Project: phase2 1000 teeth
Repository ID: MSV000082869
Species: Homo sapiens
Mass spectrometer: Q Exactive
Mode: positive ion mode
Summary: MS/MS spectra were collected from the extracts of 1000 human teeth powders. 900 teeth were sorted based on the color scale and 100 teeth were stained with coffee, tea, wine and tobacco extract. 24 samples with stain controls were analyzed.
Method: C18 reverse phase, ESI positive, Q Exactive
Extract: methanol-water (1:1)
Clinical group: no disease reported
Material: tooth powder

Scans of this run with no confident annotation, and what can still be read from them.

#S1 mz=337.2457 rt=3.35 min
80.948 12
126.052 56 C4H9NNaO2+
156.827 6
179.066 5
212.201 52 C13H26NO+ from *CCCNC(=O)CCCCCCCCC
234.183 39 C13H25NNaO+
279.240 78 C15H32N2NaO+ from *[N+](C)(C)CCCNC(=O)CCCCCCCCC
285.190 6
337.246 100 C17H34N2NaO3+ (precursor)
Annotation: [M+Na]+ of C17H34N2O3, probably 2-[3-(decanoylamino)propyl-dimethylazaniumyl]acetate, CCCCCCCCCC(=O)NCCC[N+](C)(C)CC(=O)[O-].
Possible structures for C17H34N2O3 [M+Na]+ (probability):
2-[3-(decanoylamino)propyl-dimethylazaniumyl]acetate, CCCCCCCCCC(=O)NCCC[N+](C)(C)CC(=O)[O-] 0.71
something else 0.29

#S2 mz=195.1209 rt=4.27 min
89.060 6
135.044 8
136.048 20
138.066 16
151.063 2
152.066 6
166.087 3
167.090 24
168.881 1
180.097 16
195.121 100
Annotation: Ion formula C11H16NO2+; adduct and structure open. The selected precursor is its M+1 isotope peak.

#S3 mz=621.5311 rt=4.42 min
83.086 5 C6H11+
100.112 41 C6H14N+
117.138 3 C6H17N2+
166.159 7 C11H20N+
194.154 2 C12H20NO+
212.164 12 C12H22NO2+
293.258 21 C18H33N2O+
294.242 9 C18H32NO2+
310.285 15 C18H36N3O+
311.269 4 C18H35N2O2+
312.254 2 C18H34NO3+
392.364 3 C24H46N3O+
393.347 3 C24H45N2O2+
410.374 10 C24H48N3O2+
503.434 3
585.507 1
603.521 25 C36H67N4O3+ (H2O lost)
621.532 100 C36H69N4O4+ (precursor)
Annotation: Tentative composition C36H69N4O4+.

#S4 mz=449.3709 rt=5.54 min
126.053 39 C4H9NNaO2+
324.326 20 C21H42NO+
346.308 37
391.315 2
391.366 57
449.371 100 C25H50N2NaO3+ (precursor)
Annotation: [M+Na]+ of C25H50N2O3; a weak lead is carboxymethyl-dimethyl-[3-(octadecanoylamino)propyl]azanium, CCCCCCCCCCCCCCCCCC(=O)NCCC[N+](C)(C)CC(=O)[O-] or something close to it.
Possible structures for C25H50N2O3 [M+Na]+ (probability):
carboxymethyl-dimethyl-[3-(octadecanoylamino)propyl]azanium, CCCCCCCCCCCCCCCCCC(=O)NCCC[N+](C)(C)CC(=O)[O-] 0.58
something else 0.42
